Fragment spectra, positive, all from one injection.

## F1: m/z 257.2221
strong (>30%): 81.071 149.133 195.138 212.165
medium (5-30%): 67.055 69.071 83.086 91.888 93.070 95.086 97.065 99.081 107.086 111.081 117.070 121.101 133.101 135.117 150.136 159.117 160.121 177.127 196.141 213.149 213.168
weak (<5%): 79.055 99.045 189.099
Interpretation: Ion formula probably C14H29N2O2+. This ion alone may not settle the call. Confidence 0.67. Retention time: 3.6 min.
Peaks: 212.165 C12H22NO2+ loss of C2H7N; 149.133 C11H17+; 135.117 C10H15+; 133.101 C10H13+; 121.101 C9H13+; 117.070 C9H9+; 111.081 C7H11O+; 107.086 C8H11+; 99.081 C6H11O+; 99.045 C5H7O2+; 97.065 C6H9O+; 95.086 C7H11+; 93.070 C7H9+; 83.086 C6H11+; 81.071 C6H9+; 79.055 C6H7+; 69.071 C5H9+; 67.055 C5H7+

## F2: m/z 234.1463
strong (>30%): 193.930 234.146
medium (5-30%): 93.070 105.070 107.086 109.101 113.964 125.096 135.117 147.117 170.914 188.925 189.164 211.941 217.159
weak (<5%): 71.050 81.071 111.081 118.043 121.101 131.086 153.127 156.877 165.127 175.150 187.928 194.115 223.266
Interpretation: Ion formula C12H21NNaO2+; adduct and structure open. This ion alone may not settle the call. Retention time: 3.6 min.

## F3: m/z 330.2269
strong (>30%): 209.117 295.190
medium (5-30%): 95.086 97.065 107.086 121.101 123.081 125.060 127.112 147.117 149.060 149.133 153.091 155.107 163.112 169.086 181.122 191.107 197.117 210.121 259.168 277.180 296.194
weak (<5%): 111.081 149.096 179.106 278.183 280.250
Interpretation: C17H32NO5+; most likely C17H28O5 as [M+NH4]+. No structure assigned. Some main peaks are unassigned, so the spectrum may be mixed. Retention time: 3.6 min.

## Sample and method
Sample origin: Homo sapiens
Mass spectrometer: Q Exactive
Study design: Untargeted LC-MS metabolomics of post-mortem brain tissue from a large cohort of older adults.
Material: brain tissue
Dataset: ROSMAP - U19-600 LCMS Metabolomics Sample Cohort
